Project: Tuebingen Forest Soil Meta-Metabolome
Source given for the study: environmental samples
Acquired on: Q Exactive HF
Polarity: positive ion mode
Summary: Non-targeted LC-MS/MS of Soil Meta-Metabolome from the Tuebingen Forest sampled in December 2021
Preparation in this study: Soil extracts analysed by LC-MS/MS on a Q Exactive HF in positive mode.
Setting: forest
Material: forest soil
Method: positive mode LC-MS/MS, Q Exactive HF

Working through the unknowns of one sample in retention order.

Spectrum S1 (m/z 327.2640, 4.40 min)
57.0705[10] <C4H9+>
58.0657[3]
67.0547[3]
69.0704[2]
74.0970[100] <C4H12N+>
75.1003[4]
81.0702[5] <C6H9+>
84.0813[3]
85.0651[4] <C5H9O+>
86.0607[7] <C4H8NO+>
93.0702[4]
95.0494[2]
95.0857[3]
97.0652[2]
101.0600[11] <C5H9O2+>
107.0857[3]
113.0599[3]
128.0704[4]
133.1015[3]
135.1166[2]
149.1321[2]
151.1118[4] <C10H15O+>
159.1168[6] <C12H15+>
177.1274[3]
187.1110[3]
195.1376[16] <C12H19O2+>
196.1401[3]
221.0785[3]
Annotation?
Tentative composition C18H35N2O3+. This ion alone may not settle the call.

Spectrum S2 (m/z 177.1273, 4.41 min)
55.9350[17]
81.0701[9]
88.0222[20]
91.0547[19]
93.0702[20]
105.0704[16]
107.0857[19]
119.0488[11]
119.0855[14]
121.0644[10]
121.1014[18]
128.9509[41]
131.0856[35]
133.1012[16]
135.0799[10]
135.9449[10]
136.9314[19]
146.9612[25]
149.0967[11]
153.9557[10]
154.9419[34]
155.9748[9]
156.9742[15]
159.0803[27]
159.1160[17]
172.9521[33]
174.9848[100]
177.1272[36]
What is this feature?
Likely formula C12H16O ([M+H]+, ion C12H17O+). Much of the strong signal is not assigned to this ion.

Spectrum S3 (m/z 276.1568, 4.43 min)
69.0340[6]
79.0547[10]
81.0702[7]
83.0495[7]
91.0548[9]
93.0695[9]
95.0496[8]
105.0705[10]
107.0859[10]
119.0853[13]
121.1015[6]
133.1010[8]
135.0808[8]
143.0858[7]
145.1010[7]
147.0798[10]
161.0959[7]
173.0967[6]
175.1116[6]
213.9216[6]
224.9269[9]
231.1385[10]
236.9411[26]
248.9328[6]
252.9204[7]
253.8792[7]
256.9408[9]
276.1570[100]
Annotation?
Small ions: 135.0808 C9H11O+, 121.1015 C9H13+, 107.0859 C8H11+, 105.0705 C8H9+, 95.0496 C6H7O+, 91.0548 C7H7+, 83.0495 C5H7O+, 81.0702 C6H9+, 79.0547 C6H7+, 69.0340 C4H5O+. Commonly read as 91.0548 (benzyl or tropylium), though other structures fit. No formula scored well. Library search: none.

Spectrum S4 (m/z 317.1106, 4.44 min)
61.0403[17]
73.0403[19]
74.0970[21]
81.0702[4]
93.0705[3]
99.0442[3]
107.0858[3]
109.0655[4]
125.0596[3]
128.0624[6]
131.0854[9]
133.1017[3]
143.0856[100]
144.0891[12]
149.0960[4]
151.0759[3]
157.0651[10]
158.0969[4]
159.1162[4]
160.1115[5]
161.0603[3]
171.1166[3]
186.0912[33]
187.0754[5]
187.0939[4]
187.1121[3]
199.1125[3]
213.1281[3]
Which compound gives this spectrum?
Small ions: 131.0854 C10H11+, 74.0970 C4H12N+, 73.0403 C2H5N2O+. No formula scored well. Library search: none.

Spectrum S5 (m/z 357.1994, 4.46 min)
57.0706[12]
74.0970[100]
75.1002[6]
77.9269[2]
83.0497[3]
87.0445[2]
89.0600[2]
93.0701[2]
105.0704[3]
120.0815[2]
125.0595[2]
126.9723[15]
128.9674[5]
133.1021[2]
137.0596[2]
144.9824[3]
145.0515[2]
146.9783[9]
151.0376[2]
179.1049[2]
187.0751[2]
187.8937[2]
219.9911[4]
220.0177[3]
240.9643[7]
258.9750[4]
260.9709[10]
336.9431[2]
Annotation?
Small ions: 74.0970 C4H12N+. Candidate ion formulas, none certain: C21H29N2OS+ (score 0.09, explains 29%). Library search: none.

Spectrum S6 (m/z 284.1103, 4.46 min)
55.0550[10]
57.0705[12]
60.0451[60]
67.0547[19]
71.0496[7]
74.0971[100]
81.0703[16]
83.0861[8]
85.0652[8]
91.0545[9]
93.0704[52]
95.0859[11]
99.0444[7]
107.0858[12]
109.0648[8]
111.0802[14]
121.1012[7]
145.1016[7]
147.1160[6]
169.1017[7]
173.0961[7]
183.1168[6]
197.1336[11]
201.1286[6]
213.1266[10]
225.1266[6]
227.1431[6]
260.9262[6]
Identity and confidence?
Small ions: 173.0961 C12H13O+, 169.1017 C13H13+, 145.1016 C11H13+, 109.0648 C7H9O+, 107.0858 C8H11+, 99.0444 C5H7O2+, 95.0859 C7H11+, 93.0704 C7H9+, 91.0545 C7H7+, 85.0652 C5H9O+, 83.0861 C6H11+, 81.0703 C6H9+, 74.0971 C4H12N+, 71.0496 C4H7O+, 67.0547 C5H7+, 57.0705 C4H9+. No formula scored well. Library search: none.

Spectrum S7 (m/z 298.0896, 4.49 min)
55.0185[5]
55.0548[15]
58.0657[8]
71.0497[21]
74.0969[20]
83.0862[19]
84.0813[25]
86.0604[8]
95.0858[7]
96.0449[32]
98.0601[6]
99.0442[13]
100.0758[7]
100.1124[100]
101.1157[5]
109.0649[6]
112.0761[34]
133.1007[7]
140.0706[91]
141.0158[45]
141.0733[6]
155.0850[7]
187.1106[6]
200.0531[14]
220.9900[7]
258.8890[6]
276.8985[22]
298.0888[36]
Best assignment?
Small ions: 140.0706 C7H10NO2+, 112.0761 C6H10NO+, 109.0649 C7H9O+, 100.1124 C6H14N+, 100.0758 C5H10NO+, 99.0442 C5H7O2+, 98.0601 C5H8NO+, 96.0449 C5H6NO+, 95.0858 C7H11+, 86.0604 C4H8NO+, 84.0813 C5H10N+, 83.0862 C6H11+, 74.0969 C4H12N+, 71.0497 C4H7O+, 58.0657 C3H8N+, 55.0548 C4H7+. Commonly read as 84.0813 (lysine or pipecolate immonium), though other structures fit. Candidate ion formulas, none certain: C11H17NNaO7+ (score 0.44, explains 86%). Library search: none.

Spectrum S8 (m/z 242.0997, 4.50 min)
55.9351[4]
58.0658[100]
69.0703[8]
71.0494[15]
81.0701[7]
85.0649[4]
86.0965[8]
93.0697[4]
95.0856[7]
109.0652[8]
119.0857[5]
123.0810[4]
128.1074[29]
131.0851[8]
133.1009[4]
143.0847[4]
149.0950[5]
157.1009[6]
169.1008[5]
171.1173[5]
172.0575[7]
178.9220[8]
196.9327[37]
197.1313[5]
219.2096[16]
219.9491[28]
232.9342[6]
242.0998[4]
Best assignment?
Small ions: 128.1074 C7H14NO+, 86.0965 C5H12N+, 81.0701 C6H9+, 71.0494 C4H7O+, 69.0703 C5H9+. No formula scored well. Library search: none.

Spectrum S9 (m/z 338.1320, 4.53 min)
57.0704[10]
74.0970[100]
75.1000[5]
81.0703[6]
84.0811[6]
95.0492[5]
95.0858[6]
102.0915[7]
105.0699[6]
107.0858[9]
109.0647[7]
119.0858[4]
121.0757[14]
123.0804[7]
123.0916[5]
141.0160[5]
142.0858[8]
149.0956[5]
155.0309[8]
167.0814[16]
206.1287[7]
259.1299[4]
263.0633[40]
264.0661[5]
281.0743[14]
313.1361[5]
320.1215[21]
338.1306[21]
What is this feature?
Mass differences fit H2O to 320.1215. Small ions: 123.0916 C7H11N2+, 123.0804 C8H11O+, 109.0647 C7H9O+, 107.0858 C8H11+, 105.0699 C8H9+, 102.0915 C5H12NO+, 95.0858 C7H11+, 95.0492 C6H7O+, 84.0811 C5H10N+, 81.0703 C6H9+, 74.0970 C4H12N+, 57.0704 C4H9+. No formula scored well. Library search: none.

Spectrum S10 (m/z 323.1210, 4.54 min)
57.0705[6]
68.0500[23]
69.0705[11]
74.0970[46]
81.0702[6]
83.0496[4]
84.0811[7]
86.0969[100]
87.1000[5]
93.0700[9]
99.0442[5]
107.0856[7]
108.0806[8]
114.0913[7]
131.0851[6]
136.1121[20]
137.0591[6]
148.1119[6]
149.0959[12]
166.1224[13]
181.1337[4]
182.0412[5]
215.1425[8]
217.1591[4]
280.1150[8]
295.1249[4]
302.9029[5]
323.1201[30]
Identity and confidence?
Candidate ion formulas, none certain: C19H19N2OS+ (score 0.53, explains 64%). The first would be C19H18N2OS as [M+H]+. Under C19H19N2OS+: fragment formulas: 149.0959 C10H13O+, 148.1119 C10H14N+, 136.1121 C9H14N+, 131.0851 C10H11+, 114.0913 C6H12NO+, 108.0806 C7H10N+, 107.0856 C8H11+, 93.0700 C7H9+, 86.0969 C5H12N+, 84.0811 C5H10N+, 83.0496 C5H7O+, 81.0702 C6H9+, 69.0705 C5H9+, 68.0500 C4H6N+, 57.0705 C4H9+. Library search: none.

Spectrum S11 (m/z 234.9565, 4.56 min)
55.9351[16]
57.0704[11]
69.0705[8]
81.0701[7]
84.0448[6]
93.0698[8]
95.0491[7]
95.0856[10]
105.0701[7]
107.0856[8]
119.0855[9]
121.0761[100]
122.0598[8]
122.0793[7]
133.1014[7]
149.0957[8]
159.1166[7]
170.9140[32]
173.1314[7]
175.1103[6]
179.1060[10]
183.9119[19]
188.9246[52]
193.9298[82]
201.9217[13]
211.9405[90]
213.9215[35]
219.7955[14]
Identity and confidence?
Probably not a sample metabolite as such: iron adduct ion, FeC5H8N2O3Cl+.

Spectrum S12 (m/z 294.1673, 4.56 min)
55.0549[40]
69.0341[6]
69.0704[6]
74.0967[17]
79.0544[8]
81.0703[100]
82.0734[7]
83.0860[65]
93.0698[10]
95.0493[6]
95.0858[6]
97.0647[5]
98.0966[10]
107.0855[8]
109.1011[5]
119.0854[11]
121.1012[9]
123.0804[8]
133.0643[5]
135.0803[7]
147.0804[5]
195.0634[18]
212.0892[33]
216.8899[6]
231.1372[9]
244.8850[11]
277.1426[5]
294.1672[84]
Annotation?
Small ions: 123.0804 C8H11O+, 121.1012 C9H13+, 109.1011 C8H13+, 107.0855 C8H11+, 98.0966 C6H12N+, 97.0647 C6H9O+, 95.0858 C7H11+, 95.0493 C6H7O+, 93.0698 C7H9+, 83.0860 C6H11+, 81.0703 C6H9+, 79.0544 C6H7+, 74.0967 C4H12N+, 69.0704 C5H9+, 69.0341 C4H5O+, 55.0549 C4H7+. No formula scored well. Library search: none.

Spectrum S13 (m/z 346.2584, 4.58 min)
57.0705[15] <C4H9+>
74.0969[100] <C4H12N+>
75.1004[4]
83.0497[23] <C5H7O+>
93.0702[5] <C7H9+>
95.0493[6] <C6H7O+>
97.0657[4]
99.0444[7] <C5H7O2+>
105.0700[4] <C8H9+>
107.0852[7] <C8H11+>
109.1012[4] <C8H13+>
111.0439[5] <C6H7O2+>
119.0853[6] <C9H11+>
121.1010[4] <C9H13+>
123.0808[5] <C8H11O+>
125.0593[4] <C7H9O2+>
125.0956[4] <C8H13O+>
135.0804[5] <C9H11O+>
141.0150[4]
145.1007[7] <C11H13+>
147.0801[4] <C10H11O+>
149.0961[4] <C10H13O+>
153.0914[4]
157.1012[4]
171.1163[5]
175.1127[4] <C12H15O+>
197.1309[4]
283.1689[7]
What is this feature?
Tentative composition C18H36NO5+.

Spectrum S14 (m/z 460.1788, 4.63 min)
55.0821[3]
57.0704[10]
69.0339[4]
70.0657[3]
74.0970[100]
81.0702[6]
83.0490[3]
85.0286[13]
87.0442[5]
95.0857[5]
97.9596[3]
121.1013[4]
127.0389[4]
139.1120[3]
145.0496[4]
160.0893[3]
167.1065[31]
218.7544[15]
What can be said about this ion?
Small ions: 87.0442 C4H7O2+, 85.0286 C4H5O2+, 81.0702 C6H9+, 74.0970 C4H12N+, 57.0704 C4H9+. No formula scored well. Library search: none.

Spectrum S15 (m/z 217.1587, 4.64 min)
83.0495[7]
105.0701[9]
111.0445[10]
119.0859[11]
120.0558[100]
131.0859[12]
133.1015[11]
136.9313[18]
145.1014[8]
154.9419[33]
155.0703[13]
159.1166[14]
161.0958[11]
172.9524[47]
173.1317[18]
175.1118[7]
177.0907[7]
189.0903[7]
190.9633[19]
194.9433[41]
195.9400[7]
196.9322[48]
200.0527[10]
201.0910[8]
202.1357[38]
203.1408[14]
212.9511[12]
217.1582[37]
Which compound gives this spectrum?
Composition C15H21O+; not identified further. A better scan would help confirm this. Much of the strong signal is not assigned to this ion.
